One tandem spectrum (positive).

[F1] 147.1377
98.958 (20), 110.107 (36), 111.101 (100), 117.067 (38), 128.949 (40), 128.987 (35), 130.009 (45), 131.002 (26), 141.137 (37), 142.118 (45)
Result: Ion formula probably C8H19O2+. Some main peaks are unassigned, so the spectrum may be mixed. Observed at 101 s.

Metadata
Source: Homo sapiens
Acquired on: maXis
Extract: ethanol-water (1:1)
Method: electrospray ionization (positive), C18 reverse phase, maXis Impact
Material: skin swab
Clinical group: healthy
Dataset: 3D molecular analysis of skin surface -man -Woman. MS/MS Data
